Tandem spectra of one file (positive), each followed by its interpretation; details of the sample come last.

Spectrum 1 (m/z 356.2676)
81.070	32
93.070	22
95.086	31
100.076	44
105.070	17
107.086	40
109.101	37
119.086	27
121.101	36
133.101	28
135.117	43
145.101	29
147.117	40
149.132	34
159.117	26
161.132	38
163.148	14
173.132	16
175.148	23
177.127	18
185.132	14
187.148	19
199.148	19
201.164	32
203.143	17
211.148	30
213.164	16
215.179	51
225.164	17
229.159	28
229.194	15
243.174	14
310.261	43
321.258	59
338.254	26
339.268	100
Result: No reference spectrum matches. No confident formula. Mass differences fit CH2O2 to 310.261. Small ions: 173.132 C13H17+, 163.148 C12H19+, 161.132 C12H17+, 159.117 C12H15+, 149.132 C11H17+, 147.117 C11H15+, 145.101 C11H13+, 135.117 C10H15+, 133.101 C10H13+, 121.101 C9H13+, 119.086 C9H11+, 109.101 C8H13+, 107.086 C8H11+, 105.070 C8H9+, 100.076 C5H10NO+, 95.086 C7H11+, 93.070 C7H9+, 81.070 C6H9+. Elutes at 5.2 min.

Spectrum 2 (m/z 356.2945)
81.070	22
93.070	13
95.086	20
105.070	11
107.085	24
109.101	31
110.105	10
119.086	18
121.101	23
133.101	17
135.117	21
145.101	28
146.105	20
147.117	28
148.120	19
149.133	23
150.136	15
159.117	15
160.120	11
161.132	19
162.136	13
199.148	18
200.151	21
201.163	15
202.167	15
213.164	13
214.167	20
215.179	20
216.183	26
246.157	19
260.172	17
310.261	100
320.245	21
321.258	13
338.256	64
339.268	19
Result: Ion formula probably C24H38NO+. Elutes at 5.2 min.
Ranked candidates: CC(CCC(N)=O)C1CCC2C3CCC4CC(O)CCC4(C)C3CC(O)C12C as [M+H-2H2O]+ (39%); CC(CCC(N)=O)C1CCC2C3CC=C4CC(O)CCC4(C)C3CCC12C as [M+H-H2O]+ (3%); not listed (58%)
Peaks: 339.268 C24H35O+ (loss of NH3); 321.258 C24H33+ (loss of H2O + NH3); 215.179 C16H23+; 213.164 C16H21+; 201.163 C15H21+; 199.148 C15H19+; 161.132 C12H17+; 159.117 C12H15+; 149.133 C11H17+; 147.117 C11H15+; 145.101 C11H13+; 135.117 C10H15+; 133.101 C10H13+; 121.101 C9H13+; 119.086 C9H11+; 109.101 C8H13+; 107.085 C8H11+; 105.070 C8H9+; 95.086 C7H11+; 93.070 C7H9+; 81.070 C6H9+

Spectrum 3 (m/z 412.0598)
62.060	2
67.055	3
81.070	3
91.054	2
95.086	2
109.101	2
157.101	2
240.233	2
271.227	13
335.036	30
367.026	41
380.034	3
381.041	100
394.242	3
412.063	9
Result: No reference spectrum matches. Ranked ion formulas (unconfirmed): C19H14N3O6S+ (75% of fragment height). If right, neutral C19H13N3O6S, [M+H]+. Elutes at 5.3 min.

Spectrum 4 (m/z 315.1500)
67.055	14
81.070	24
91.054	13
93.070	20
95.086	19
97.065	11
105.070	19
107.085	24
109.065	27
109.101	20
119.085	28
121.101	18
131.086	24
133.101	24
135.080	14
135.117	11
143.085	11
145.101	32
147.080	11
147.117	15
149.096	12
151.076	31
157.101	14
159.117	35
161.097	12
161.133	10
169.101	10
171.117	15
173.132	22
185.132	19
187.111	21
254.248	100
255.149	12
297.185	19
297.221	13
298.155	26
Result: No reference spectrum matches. No confident formula. Small ions: 173.132 C13H17+, 171.117 C13H15+, 169.101 C13H13+, 161.133 C12H17+, 159.117 C12H15+, 157.101 C12H13+, 149.096 C10H13O+, 147.117 C11H15+, 145.101 C11H13+, 143.085 C11H11+, 135.117 C10H15+, 135.080 C9H11O+, 133.101 C10H13+, 131.086 C10H11+, 121.101 C9H13+, 119.085 C9H11+, 109.101 C8H13+, 109.065 C7H9O+, 107.085 C8H11+, 105.070 C8H9+, 97.065 C6H9O+, 95.086 C7H11+, 93.070 C7H9+, 91.054 C7H7+, 81.070 C6H9+, 67.055 C5H7+. Elutes at 5.3 min.

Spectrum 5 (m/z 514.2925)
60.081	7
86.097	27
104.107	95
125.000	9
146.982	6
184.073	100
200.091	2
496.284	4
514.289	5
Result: Likely the lipid LPC 18:5 (C26H44NO7P, [M+H]+). Elutes at 5.4 min.
Peaks: 514.289 C26H45NO7P+ (precursor); 184.073 C5H15NO4P+; 125.000 C2H6O4P+; 104.107 C5H14NO+; 86.097 C5H12N+; 60.081 C3H10N+

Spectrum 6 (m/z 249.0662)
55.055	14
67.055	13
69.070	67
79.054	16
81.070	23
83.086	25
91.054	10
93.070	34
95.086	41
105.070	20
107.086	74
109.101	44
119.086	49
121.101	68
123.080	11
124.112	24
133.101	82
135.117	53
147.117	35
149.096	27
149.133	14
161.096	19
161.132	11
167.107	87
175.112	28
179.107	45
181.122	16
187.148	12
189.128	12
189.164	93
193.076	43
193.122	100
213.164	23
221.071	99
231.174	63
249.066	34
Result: Ion formula probably C15H9N2O2+. Much of the strong signal is not assigned to this ion. Elutes at 5.5 min.

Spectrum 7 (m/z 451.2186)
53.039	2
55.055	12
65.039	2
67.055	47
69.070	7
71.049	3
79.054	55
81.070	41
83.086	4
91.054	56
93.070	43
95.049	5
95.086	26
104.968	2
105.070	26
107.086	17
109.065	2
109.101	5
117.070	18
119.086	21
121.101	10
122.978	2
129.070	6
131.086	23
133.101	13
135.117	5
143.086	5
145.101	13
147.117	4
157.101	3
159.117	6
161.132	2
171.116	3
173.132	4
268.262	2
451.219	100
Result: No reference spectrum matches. Ranked ion formulas (unconfirmed): C20H35O11+ (96% of fragment height); C21H31N4O7+ (96% of fragment height). If right, neutral C20H34O11, [M+H]+. If C20H35O11+: fragment formulas: 173.132 C13H17+, 171.116 C13H15+, 159.117 C12H15+, 157.101 C12H13+, 147.117 C11H15+, 145.101 C11H13+, 143.086 C11H11+, 135.117 C10H15+, 133.101 C10H13+, 131.086 C10H11+, 129.070 C10H9+, 121.101 C9H13+, 119.086 C9H11+, 117.070 C9H9+, 109.101 C8H13+, 107.086 C8H11+, 105.070 C8H9+, 95.086 C7H11+, 95.049 C6H7O+, 93.070 C7H9+, 91.054 C7H7+, 83.086 C6H11+, 81.070 C6H9+, 79.054 C6H7+, 71.049 C4H7O+, 69.070 C5H9+, 67.055 C5H7+, 65.039 C5H5+, 55.055 C4H7+. Elutes at 5.5 min.

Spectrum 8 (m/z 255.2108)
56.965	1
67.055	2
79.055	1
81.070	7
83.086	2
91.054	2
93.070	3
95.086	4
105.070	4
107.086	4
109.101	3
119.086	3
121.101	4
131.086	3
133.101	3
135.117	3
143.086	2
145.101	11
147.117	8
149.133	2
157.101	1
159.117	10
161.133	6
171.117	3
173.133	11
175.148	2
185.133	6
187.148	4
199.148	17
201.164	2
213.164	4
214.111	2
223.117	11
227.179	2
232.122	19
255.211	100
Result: The ion is C19H27+. Possibly formed in the source. Elutes at 5.5 min.
Peaks: 255.211 C19H27+ (precursor); 227.179 C17H23+ (loss of C2H4); 213.164 C16H21+ (loss of C3H6); 201.164 C15H21+ (loss of C4H6); 199.148 C15H19+ (loss of C4H8); 187.148 C14H19+ (loss of C5H8); 185.133 C14H17+ (loss of C5H10); 175.148 C13H19+ (loss of C6H8); 173.133 C13H17+ (loss of C6H10); 171.117 C13H15+ (loss of C6H12); 161.133 C12H17+ (loss of C7H10); 159.117 C12H15+ (loss of C7H12); 157.101 C12H13+ (loss of C7H14); 149.133 C11H17+; 147.117 C11H15+; 145.101 C11H13+; 143.086 C11H11+; 135.117 C10H15+; 133.101 C10H13+; 131.086 C10H11+; 121.101 C9H13+; 119.086 C9H11+; 109.101 C8H13+; 107.086 C8H11+; 105.070 C8H9+; 95.086 C7H11+; 93.070 C7H9+; 91.054 C7H7+; 83.086 C6H11+; 81.070 C6H9+; 79.055 C6H7+; 67.055 C5H7+

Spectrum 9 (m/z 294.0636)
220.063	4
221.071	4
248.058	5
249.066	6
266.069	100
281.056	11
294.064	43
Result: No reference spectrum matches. Ranked ion formulas (unconfirmed): C13H13ClN3O3+ (100% of fragment height). Mass differences fit CO to 266.069. Elutes at 5.5 min.

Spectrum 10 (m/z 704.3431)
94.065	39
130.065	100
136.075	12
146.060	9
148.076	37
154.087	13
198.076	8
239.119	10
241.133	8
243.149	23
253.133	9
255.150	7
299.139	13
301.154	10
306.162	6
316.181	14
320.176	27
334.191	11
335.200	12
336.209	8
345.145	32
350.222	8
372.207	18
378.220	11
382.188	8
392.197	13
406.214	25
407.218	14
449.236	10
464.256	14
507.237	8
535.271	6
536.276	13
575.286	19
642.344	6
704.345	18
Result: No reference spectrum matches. No confident formula. Small ions: 154.087 C8H12NO2+, 136.075 C8H10NO+, 130.065 C9H8N+, 94.065 C6H8N+. Often a marker: 130.065 (indole methylene); isomers are possible. Elutes at 5.6 min.

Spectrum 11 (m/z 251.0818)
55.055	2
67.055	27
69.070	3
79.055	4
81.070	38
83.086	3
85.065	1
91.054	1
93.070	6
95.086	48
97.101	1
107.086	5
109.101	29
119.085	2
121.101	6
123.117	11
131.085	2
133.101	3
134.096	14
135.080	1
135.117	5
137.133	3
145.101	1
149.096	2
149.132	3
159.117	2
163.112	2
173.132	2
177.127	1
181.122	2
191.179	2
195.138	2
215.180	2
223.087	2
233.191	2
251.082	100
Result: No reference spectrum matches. No confident formula. Small ions: 159.117 C12H15+, 135.117 C10H15+, 133.101 C10H13+, 131.085 C10H11+, 123.117 C9H15+, 121.101 C9H13+, 109.101 C8H13+, 107.086 C8H11+, 95.086 C7H11+, 93.070 C7H9+, 83.086 C6H11+, 81.070 C6H9+, 79.055 C6H7+, 69.070 C5H9+, 67.055 C5H7+. Elutes at 5.6 min.

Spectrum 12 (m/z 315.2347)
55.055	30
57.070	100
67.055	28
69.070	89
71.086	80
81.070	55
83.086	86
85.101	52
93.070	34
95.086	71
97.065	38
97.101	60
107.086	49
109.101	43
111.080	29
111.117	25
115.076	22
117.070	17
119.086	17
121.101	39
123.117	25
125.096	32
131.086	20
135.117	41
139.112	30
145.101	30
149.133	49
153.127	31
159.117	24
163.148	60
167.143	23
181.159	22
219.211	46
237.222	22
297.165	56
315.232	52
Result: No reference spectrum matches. Ranked ion formulas (unconfirmed): C18H35O2S+ (95% of fragment height). If C18H35O2S+: fragments: 237.222 C16H29O+, 219.211 C16H27+, 181.159 C12H21O+, 167.143 C11H19O+, 163.148 C12H19+, 159.117 C12H15+, 153.127 C10H17O+, 149.133 C11H17+, 145.101 C11H13+, 139.112 C9H15O+, 135.117 C10H15+, 131.086 C10H11+, 125.096 C8H13O+, 123.117 C9H15+, 121.101 C9H13+, 119.086 C9H11+, 117.070 C9H9+, 115.076 C6H11O2+, 111.117 C8H15+, 111.080 C7H11O+, 109.101 C8H13+, 107.086 C8H11+, 97.101 C7H13+, 97.065 C6H9O+, 95.086 C7H11+, 93.070 C7H9+, 85.101 C6H13+, 83.086 C6H11+, 81.070 C6H9+, 71.086 C5H11+, 69.070 C5H9+, 67.055 C5H7+, 57.070 C4H9+, 55.055 C4H7+. Elutes at 5.9 min.

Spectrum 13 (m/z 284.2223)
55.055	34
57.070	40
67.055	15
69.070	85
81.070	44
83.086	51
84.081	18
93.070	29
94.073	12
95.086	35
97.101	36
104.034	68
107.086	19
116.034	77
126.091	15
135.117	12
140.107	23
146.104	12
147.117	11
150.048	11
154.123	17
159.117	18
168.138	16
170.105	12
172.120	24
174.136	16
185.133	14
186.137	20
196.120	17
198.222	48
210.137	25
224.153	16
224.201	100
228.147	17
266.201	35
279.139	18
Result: Ion C16H30NO3+, likely [M+H]+ of C16H29NO3; structure open. Elutes at 5.9 min.
Peaks: 224.201 C14H26NO+ (loss of C2H4O2); 198.222 C13H28N+ (loss of C3H2O3); 185.133 C14H17+ (loss of C2H13NO3); 168.138 C10H18NO+; 154.123 C9H16NO+; 147.117 C11H15+; 140.107 C8H14NO+; 135.117 C10H15+; 126.091 C7H12NO+; 116.034 C4H6NO3+; 107.086 C8H11+; 104.034 C3H6NO3+; 97.101 C7H13+; 95.086 C7H11+; 93.070 C7H9+; 84.081 C5H10N+; 83.086 C6H11+; 81.070 C6H9+; 69.070 C5H9+; 67.055 C5H7+; 57.070 C4H9+; 55.055 C4H7+

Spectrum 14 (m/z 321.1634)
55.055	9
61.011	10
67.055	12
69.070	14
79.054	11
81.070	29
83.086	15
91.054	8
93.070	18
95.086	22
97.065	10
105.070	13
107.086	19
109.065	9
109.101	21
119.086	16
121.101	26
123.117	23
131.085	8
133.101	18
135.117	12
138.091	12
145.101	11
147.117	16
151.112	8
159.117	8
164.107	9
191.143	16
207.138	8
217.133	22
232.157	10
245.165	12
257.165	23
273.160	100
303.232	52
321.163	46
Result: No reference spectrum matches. No confident formula. Mass differences fit CH4S to 273.160. Small ions: 164.107 C10H14NO+, 159.117 C12H15+, 151.112 C10H15O+, 147.117 C11H15+, 145.101 C11H13+, 138.091 C8H12NO+, 135.117 C10H15+, 133.101 C10H13+, 131.085 C10H11+, 123.117 C9H15+, 121.101 C9H13+, 119.086 C9H11+, 109.101 C8H13+, 109.065 C7H9O+, 107.086 C8H11+, 105.070 C8H9+, 97.065 C6H9O+, 95.086 C7H11+, 93.070 C7H9+, 91.054 C7H7+, 83.086 C6H11+, 81.070 C6H9+, 79.054 C6H7+, 69.070 C5H9+, 67.055 C5H7+. Elutes at 5.9 min.

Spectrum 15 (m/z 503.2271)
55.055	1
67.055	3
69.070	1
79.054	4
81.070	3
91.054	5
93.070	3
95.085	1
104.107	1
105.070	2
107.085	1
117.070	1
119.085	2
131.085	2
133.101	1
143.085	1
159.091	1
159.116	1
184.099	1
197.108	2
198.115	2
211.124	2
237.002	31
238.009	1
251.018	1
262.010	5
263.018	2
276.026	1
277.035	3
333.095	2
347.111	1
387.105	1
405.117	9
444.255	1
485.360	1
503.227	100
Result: Ion formula probably C27H35O9+. This ion alone may not settle the call. Elutes at 6.0 min.
Peaks: 503.227 C27H35O9+ (precursor); 405.117 C20H21O9+ (loss of C7H14); 277.035 C13H9O7+; 263.018 C12H7O7+; 251.018 C11H7O7+; 131.085 C10H11+; 119.085 C9H11+; 117.070 C9H9+; 107.085 C8H11+; 105.070 C8H9+; 95.085 C7H11+; 93.070 C7H9+; 91.054 C7H7+; 81.070 C6H9+; 79.054 C6H7+; 67.055 C5H7+

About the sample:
Source given for the study: environmental samples
Acquired on: Q Exactive
Method: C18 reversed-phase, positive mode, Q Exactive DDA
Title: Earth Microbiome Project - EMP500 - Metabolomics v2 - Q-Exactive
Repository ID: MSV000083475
